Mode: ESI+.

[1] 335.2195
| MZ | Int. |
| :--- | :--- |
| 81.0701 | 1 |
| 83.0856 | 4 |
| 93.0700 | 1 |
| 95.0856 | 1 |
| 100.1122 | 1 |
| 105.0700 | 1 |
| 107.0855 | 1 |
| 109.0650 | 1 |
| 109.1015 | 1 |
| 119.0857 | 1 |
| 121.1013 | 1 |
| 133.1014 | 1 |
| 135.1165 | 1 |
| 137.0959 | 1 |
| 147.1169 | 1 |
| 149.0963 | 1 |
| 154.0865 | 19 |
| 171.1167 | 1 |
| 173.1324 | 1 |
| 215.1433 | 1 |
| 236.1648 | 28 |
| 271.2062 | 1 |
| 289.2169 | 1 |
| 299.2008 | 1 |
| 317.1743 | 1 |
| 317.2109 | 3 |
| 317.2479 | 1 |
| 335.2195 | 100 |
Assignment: Best ion formula, uncertain: C18H32NaO4+. A better scan would help confirm this. Eluted at 9.7 min.

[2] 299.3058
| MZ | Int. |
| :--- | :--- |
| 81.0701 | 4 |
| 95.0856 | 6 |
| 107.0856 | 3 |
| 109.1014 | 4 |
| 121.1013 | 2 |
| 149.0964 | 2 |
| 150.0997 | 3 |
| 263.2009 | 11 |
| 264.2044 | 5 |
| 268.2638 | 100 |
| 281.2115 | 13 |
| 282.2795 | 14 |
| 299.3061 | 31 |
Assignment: Precursor loses NH3 to 282.2795, CH5N to 268.2638. Tentatively N-[3-(methylamino)propyl]tetradecanamide, CCCCCCCCCCCCCC(=O)NCCCNC or a related isomer (C18H38N2O, [M+H]+). Estimated probability 0.62. Eluted at 9.7 min.
Candidates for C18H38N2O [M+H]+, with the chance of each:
N-[3-(methylamino)propyl]tetradecanamide, CCCCCCCCCCCCCC(=O)NCCCNC, p=0.62
none of these, p=0.38

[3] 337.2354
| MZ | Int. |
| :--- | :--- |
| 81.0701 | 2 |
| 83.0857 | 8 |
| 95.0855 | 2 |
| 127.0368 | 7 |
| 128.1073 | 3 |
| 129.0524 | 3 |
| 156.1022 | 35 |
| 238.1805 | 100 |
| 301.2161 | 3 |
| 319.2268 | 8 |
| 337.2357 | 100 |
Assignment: Composition C18H34NaO4+; not identified further. Another ion of the same compound would help confirm this. Some main peaks are unassigned, so the spectrum may be mixed. Eluted at 9.7 min.

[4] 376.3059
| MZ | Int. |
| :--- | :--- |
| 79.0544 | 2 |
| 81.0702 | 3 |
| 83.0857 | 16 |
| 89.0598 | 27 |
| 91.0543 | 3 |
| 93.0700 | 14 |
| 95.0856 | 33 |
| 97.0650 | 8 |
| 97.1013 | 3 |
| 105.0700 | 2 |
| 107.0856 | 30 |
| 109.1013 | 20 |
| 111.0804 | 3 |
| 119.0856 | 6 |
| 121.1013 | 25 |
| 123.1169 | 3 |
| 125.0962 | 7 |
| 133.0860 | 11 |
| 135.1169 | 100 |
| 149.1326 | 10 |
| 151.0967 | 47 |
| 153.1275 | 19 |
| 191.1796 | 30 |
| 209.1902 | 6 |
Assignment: Main product ions: 151.0967 C6H15O4+, 135.1169 C10H15+, 95.0856 C7H11+. Ion C20H42NO5+, likely [M+NH4]+ of C20H38O5; structure open. Estimated probability 0.89. Eluted at 9.7 min.

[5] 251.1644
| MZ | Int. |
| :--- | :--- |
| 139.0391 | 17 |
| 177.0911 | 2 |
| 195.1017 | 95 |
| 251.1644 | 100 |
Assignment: Precursor loses C4H8 to 195.1017. Assigned ions: 195.1017 C11H15O3+, 139.0391 C7H7O3+. Tentatively 3,5-Di-Tert-Butyl-4-Hydroxybenzoic Acid, CC(C)(C)c1cc(C(=O)O)cc(C(C)(C)C)c1O (C15H22O3, [M+H]+). Class: Benzene and substituted derivatives. Estimated probability 0.57. Eluted at 9.8 min.
Candidates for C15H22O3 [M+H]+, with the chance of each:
3,5-Di-Tert-Butyl-4-Hydroxybenzoic Acid, CC(C)(C)c1cc(C(=O)O)cc(C(C)(C)C)c1O, p=0.57
none of these, p=0.43

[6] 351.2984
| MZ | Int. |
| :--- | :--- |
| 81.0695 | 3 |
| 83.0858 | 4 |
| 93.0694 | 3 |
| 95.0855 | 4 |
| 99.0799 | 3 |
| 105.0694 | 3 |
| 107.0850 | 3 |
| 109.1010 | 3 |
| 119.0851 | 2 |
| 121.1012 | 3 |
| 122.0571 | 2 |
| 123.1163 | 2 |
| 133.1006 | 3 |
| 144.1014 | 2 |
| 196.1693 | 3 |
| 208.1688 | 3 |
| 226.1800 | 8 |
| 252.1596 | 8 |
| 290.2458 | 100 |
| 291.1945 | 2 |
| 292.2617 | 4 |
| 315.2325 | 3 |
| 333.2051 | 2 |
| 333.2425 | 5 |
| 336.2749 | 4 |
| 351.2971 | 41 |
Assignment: Best ion formula, uncertain: C19H40N2NaO2+. Class: Fatty Acyls. Estimated probability 0.68. Eluted at 9.8 min.
Candidates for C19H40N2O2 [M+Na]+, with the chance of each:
N,N-dimethyl-3-(tetradecanoylamino)propan-1-amine oxide, CCCCCCCCCCCCCC(=O)NCCC[N+](C)(C)[O-], p=0.30
none of these, p=0.70

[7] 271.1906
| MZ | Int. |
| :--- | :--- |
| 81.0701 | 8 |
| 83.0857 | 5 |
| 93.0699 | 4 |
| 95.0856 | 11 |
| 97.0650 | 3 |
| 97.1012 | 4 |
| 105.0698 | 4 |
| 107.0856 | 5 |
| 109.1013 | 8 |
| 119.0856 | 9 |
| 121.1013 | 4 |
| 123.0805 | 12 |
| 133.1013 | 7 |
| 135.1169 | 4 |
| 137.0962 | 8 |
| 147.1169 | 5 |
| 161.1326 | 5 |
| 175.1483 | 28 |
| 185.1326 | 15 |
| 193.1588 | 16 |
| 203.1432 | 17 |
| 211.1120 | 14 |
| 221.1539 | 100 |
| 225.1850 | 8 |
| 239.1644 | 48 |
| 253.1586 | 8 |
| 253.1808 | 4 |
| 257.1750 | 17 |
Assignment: Precursor loses CH4O to 239.1644. Tentatively the lipid FA 14:2;O2 methyl ester (C15H26O4, [M+H]+). Estimated probability 0.53. Eluted at 9.8 min.

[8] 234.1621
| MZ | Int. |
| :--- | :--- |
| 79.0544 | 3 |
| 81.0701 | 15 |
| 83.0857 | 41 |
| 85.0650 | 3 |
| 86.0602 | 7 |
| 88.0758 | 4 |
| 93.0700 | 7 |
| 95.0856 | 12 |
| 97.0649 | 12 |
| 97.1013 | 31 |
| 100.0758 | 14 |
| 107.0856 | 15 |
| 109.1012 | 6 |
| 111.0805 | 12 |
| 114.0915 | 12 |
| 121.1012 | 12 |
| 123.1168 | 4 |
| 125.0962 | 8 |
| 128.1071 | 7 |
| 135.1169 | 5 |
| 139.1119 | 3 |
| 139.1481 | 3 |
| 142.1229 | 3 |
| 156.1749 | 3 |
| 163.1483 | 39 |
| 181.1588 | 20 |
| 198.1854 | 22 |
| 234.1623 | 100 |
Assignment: Precursor loses HCl to 198.1854. Fragment formulas: 97.1013 C7H13+, 83.0857 C6H11+. Tentatively 12-chlorododecanamide, NC(=O)CCCCCCCCCCCCl or a related isomer (C12H24ClNO, [M+H]+). Estimated probability 0.68. Eluted at 9.9 min.
Candidates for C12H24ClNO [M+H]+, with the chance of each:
12-chlorododecanamide, NC(=O)CCCCCCCCCCCCl, p=0.68
none of these, p=0.32

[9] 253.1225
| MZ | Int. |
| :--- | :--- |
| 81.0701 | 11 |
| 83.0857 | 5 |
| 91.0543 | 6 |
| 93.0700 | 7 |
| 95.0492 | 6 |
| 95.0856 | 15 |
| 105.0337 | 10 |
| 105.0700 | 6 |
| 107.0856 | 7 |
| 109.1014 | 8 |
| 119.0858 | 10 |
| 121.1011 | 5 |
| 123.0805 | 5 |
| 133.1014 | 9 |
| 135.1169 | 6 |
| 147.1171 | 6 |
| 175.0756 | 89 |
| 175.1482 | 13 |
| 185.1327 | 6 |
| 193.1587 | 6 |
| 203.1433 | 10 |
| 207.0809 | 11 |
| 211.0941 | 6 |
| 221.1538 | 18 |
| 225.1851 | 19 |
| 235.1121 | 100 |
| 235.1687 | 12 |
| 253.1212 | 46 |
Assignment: Precursor loses H2O to 235.1121, C2H6O to 207.0809, C6H6 to 175.0756. Ion C17H17O2+, likely [M+H]+ of C17H16O2; structure open. A better scan would help confirm this. Estimated probability 0.83. Eluted at 9.9 min.

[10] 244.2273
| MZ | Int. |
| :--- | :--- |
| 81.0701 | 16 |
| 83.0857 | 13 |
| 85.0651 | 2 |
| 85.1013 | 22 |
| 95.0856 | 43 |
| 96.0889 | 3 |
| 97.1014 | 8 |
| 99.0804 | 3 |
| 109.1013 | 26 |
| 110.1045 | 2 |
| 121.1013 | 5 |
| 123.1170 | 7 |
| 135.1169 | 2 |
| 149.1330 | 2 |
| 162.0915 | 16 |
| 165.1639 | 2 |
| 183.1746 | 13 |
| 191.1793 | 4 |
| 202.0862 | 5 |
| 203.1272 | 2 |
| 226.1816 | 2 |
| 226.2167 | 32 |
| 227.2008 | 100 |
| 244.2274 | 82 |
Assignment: Precursor loses NH3 to 227.2008, H2O to 226.2167. Assigned ions: 227.2008 C14H27O2+, 95.0856 C7H11+. Likely N-lauroylethanolamine, CCCCCCCCCCCC(=O)NCCO or a close isomer (C14H29NO2, [M+H]+). Class: Organonitrogen compounds. Estimated probability 0.71. Eluted at 9.9 min.

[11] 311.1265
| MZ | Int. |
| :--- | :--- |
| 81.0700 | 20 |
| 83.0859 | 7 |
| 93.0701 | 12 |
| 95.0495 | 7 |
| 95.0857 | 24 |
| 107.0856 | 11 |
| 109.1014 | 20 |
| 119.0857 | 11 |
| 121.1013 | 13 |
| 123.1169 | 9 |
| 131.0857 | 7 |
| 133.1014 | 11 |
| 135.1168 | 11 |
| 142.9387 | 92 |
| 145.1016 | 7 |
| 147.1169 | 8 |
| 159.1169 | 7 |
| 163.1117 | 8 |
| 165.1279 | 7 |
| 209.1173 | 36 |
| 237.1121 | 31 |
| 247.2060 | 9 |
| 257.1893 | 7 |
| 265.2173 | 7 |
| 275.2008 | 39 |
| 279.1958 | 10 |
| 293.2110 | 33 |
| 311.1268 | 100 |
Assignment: Fragments with one fitting formula: 135.1168 C10H15+, 133.1014 C10H13+, 121.1013 C9H13+, 109.1014 C8H13+, 107.0856 C8H11+, 95.0857 C7H11+, 93.0701 C7H9+, 81.0700 C6H9+. No confident formula. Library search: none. Eluted at 10.0 min.

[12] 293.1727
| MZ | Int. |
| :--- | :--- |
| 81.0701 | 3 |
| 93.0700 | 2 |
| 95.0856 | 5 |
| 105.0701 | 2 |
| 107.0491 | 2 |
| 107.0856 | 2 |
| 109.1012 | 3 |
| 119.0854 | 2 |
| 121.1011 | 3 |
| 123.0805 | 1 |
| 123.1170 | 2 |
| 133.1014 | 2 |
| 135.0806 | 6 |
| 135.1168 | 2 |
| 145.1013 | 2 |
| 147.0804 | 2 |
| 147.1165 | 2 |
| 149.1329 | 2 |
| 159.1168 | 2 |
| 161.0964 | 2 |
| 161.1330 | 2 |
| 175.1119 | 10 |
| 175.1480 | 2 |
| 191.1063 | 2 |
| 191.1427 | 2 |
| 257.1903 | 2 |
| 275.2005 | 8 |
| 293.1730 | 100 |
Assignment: Peaks explained: 175.1119 C12H15O+, 135.0806 C9H11O+, 121.1011 C9H13+, 109.1012 C8H13+, 95.0856 C7H11+, 81.0701 C6H9+. Ion C15H26NaO4+, likely [M+Na]+ of C15H26O4; structure open. Estimated probability 0.78. Eluted at 10.0 min.

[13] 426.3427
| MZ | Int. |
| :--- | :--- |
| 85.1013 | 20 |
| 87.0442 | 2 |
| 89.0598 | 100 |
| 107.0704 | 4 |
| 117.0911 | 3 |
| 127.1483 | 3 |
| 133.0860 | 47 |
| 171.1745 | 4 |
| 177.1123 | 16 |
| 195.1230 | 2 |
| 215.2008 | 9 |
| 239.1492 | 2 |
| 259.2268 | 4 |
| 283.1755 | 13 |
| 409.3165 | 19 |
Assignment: Precursor loses NH3 to 409.3165. Tentatively CCCCCCCCCOCCOCCOCCOCCOCCOCCO (C21H44O7, [M+NH4]+). Class: Organooxygen compounds. Estimated probability 0.66. Eluted at 10.1 min.
Candidates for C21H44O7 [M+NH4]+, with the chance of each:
CCCCCCCCCOCCOCCOCCOCCOCCOCCO, p=0.66
none of these, p=0.34

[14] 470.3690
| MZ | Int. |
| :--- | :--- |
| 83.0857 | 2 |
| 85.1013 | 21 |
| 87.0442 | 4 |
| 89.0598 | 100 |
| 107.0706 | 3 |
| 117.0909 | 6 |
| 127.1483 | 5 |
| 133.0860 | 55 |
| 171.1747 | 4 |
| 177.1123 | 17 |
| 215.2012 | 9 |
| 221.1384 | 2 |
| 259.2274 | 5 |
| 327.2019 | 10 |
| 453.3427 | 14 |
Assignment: Precursor loses NH3 to 453.3427. Fragments: 453.3427 C23H49O8+, 327.2019 C14H31O8+, 177.1123 C8H17O4+, 133.0860 C6H13O3+, 89.0598 C4H9O2+, 85.1013 C6H13+. Tentatively CCCCCCCCCOCCOCCOCCOCCOCCOCCOCCO (C23H48O8, [M+NH4]+). Class: Organooxygen compounds. Estimated probability 0.62. Eluted at 10.1 min.
Candidates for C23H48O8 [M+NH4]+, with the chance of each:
CCCCCCCCCOCCOCCOCCOCCOCCOCCOCCO, p=0.62
none of these, p=0.38

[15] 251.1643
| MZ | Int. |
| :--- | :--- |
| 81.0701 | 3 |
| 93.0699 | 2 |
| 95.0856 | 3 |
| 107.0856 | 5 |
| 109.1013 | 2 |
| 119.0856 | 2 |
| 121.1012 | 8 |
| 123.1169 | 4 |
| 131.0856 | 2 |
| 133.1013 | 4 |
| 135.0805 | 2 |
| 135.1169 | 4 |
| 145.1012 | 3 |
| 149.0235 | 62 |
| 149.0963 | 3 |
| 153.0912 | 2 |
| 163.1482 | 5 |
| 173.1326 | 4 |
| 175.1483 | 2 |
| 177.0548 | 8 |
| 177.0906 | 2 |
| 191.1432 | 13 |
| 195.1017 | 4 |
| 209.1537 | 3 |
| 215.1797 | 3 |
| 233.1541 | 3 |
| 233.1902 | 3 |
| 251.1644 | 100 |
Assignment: Precursor loses C2H4O2 to 191.1432. Ion C15H23O3+, likely [M+H]+ of C15H22O3; structure open. Eluted at 10.1 min.

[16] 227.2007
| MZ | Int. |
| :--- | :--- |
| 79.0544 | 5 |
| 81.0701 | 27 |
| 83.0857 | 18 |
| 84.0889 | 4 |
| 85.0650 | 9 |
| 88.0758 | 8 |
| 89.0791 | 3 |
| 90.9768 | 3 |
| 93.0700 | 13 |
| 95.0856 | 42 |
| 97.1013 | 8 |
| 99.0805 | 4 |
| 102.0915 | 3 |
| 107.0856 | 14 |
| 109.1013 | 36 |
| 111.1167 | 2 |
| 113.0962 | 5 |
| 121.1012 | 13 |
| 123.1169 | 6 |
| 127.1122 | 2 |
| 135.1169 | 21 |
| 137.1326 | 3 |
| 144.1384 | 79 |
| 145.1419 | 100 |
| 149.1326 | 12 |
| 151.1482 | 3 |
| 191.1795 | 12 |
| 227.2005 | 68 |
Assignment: Precursor loses 2 H2O to 191.1795. Main product ions: 109.1013 C8H13+, 107.0856 C8H11+, 95.0856 C7H11+, 93.0700 C7H9+, 83.0857 C6H11+, 81.0701 C6H9+. Ion C14H27O2+, likely [M+H]+ of C14H26O2; structure open. Eluted at 10.1 min.

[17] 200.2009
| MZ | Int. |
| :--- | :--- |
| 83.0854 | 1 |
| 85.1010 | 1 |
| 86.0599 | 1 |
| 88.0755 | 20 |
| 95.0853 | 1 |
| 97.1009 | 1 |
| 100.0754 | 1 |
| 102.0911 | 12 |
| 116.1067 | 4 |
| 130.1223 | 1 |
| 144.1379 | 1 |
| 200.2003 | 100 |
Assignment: Fragments: 116.1067 C6H14NO+, 102.0911 C5H12NO+, 88.0755 C4H10NO+. Likely Dodecanamide, CCCCCCCCCCCC(N)=O or a close isomer (C12H25NO, [M+H]+). Class: Fatty Acyls. Estimated probability 0.82. Eluted at 10.1 min.
Candidates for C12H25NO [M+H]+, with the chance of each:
Dodecanamide, CCCCCCCCCCCC(N)=O, p=0.82
none of these, p=0.18

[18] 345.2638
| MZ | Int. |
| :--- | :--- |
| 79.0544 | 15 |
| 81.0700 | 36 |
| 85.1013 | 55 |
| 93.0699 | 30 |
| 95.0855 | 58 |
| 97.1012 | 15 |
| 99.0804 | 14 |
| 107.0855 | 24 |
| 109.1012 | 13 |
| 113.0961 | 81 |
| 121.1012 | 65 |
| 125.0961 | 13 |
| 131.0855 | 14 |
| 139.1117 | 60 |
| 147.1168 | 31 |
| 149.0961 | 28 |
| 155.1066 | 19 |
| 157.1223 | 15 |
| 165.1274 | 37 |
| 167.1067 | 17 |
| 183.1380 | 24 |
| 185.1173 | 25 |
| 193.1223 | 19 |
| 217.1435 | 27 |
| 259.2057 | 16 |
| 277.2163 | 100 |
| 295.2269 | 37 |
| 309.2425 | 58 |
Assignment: Precursor loses 2 H2O to 309.2425. Main product ions: 309.2425 C19H33O3+, 277.2163 C18H29O2+, 139.1117 C9H15O+, 121.1012 C9H13+, 113.0961 C7H13O+, 95.0855 C7H11+. Tentatively the lipid FA 18:1;O3 methyl ester (C19H36O5, [M+H]+). Estimated probability 0.54. Eluted at 10.1 min.

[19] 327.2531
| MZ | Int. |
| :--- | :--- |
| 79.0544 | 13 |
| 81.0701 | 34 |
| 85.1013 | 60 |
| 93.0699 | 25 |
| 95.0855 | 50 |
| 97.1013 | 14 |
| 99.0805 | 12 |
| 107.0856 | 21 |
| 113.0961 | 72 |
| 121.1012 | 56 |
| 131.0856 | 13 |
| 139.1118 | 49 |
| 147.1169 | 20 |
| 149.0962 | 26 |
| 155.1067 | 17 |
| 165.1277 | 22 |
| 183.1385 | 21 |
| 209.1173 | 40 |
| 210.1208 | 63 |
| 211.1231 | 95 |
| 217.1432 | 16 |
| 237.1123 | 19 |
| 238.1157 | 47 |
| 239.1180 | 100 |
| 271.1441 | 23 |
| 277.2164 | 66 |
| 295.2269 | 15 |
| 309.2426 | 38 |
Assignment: Precursor loses H2O to 309.2426, CH4O to 295.2269. Fragment formulas: 277.2164 C18H29O2+, 139.1118 C9H15O+, 121.1012 C9H13+, 113.0961 C7H13O+, 95.0855 C7H11+, 85.1013 C6H13+. Ion C19H35O4+, likely [M+H]+ of C19H34O4; structure open. Estimated probability 0.80. Eluted at 10.1 min.

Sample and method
Source given for the study: environmental samples
Mass spectrometer: Q Exactive
Sample: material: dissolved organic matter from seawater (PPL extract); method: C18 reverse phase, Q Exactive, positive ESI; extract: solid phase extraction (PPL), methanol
Project: Lab ETNP 2017 and 2018
Accession: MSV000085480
